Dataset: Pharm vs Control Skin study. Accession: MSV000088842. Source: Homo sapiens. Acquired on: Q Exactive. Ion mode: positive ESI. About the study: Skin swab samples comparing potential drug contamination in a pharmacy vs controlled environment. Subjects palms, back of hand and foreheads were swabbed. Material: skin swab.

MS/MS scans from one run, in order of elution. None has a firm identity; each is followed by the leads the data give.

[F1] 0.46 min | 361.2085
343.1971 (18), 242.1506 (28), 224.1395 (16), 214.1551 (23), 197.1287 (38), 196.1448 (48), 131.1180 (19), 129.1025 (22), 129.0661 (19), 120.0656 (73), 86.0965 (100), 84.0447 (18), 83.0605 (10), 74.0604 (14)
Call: Precursor loses H2O to 343.1971. Likely formula C15H28N4O6 ([M+H]+, ion C15H29N4O6+).
Possible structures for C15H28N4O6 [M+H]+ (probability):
  Gln-Leu-Thr, CC(C)CC(NC(=O)C(N)CCC(N)=O)C(=O)NC(C(=O)O)C(C)O (0.11)
  Gln-Ile-Thr, CCC(C)C(NC(=O)C(N)CCC(N)=O)C(=O)NC(C(=O)O)C(C)O (0.08)
  something else (0.81)

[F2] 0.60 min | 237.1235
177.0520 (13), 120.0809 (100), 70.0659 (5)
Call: Likely formula C12H16N2O3 ([M+H]+, ion C12H17N2O3+).

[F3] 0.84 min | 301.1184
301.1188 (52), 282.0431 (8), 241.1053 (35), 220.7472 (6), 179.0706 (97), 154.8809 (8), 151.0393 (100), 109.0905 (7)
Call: Tentative composition C16H17N2O4+.

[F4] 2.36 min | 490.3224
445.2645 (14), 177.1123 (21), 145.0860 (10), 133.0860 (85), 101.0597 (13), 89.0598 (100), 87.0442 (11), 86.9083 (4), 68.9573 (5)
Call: Precursor loses C2H7N to 445.2645. Likely formula C21H44O11 ([M+NH4]+, ion C21H48NO11+).

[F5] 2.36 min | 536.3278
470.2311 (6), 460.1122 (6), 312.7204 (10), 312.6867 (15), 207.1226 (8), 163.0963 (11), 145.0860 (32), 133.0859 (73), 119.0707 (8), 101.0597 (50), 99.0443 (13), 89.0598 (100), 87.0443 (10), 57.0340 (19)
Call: Likely formula C22H46O13 ([M+NH4]+, ion C22H50NO13+).
Possible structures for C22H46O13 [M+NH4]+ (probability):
  OCCOCCOCCOCCOCC(O)COCC(O)COCCOCCOCCOCCO (in silico) (0.09)
  OCCOCCOCCOCC(O)COCCOCCOCC(O)COCCOCCOCCO (in silico) (0.05)
  OCCOCC(COCCO)(COCCO)COCC(COCCO)(COCCO)COCCO (0.03)
  something else (0.83)

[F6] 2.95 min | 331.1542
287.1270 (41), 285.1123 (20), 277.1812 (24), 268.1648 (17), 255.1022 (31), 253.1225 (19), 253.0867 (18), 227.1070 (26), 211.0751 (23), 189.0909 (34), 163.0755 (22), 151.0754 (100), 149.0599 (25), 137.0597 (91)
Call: Precursor loses C2H6O to 285.1123. Likely formula C19H22O5 ([M+H]+, ion C19H23O5+).

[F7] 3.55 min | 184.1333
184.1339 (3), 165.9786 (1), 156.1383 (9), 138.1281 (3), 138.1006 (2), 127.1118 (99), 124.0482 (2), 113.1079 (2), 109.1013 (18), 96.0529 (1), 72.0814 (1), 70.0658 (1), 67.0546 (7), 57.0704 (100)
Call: Precursor loses C2H5NO2 to 109.1013. [M+H-H2O]+ of C10H19NO3; best candidate, uncertain: Capryloylglycine, CCCCCCCC(=O)NCC(=O)O.
Possible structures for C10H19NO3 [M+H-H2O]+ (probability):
  Capryloylglycine, CCCCCCCC(=O)NCC(=O)O (0.59)
  something else (0.41)

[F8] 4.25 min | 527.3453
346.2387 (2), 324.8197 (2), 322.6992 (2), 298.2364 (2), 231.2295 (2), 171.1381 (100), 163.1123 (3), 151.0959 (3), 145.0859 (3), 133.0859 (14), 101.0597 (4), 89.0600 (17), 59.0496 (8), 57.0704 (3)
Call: Low-mass fragments fit 171.1381 C10H19O2+, 133.0859 C6H13O3+, 89.0600 C4H9O2+, 59.0496 C3H7O+. Commonly read as 89.0600 (polyethylene glycol unit), though other structures fit. No formula scored well. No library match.

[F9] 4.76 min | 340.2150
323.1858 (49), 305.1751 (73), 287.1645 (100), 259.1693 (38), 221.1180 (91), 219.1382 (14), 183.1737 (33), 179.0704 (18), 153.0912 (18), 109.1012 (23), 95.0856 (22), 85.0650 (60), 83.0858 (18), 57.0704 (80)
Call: Low-mass fragments fit 109.1012 C8H13+, 95.0856 C7H11+, 85.0650 C5H9O+, 83.0858 C6H11+, 57.0704 C4H9+. No formula scored well. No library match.

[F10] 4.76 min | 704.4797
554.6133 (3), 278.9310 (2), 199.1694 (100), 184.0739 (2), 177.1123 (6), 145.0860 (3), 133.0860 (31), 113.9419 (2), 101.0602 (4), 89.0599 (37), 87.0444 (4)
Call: Low-mass fragments fit 133.0860 C6H13O3+, 89.0599 C4H9O2+. Commonly read as 133.0860 (polyethylene glycol unit), 89.0599 (polyethylene glycol unit), though other structures fit. Formula candidates: C33H70NO14+ (84% of fragment height). If right, neutral C33H66O14, [M+NH4]+. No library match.

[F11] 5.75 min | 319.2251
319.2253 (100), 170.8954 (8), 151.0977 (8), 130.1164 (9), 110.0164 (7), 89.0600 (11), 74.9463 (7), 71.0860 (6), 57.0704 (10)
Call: Composition C18H32NaO3+; not identified further. Another ion of the same compound would help confirm this.

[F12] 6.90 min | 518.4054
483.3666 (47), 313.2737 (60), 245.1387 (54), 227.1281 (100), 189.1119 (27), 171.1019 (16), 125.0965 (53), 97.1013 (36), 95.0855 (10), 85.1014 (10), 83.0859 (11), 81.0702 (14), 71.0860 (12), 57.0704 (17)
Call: Main product ions: 313.2737 C19H37O3+, 245.1387 C12H21O5+, 227.1281 C12H19O4+, 125.0965 C8H13O+. Tentative composition C28H56NO7+.

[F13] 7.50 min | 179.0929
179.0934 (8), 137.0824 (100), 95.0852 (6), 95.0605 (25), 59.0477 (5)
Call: Precursor loses C2H2O to 137.0824. Fragments: 137.0824 C6H9N4+, 95.0605 C5H7N2+. Likely formula C8H10N4O ([M+H]+, ion C8H11N4O+).
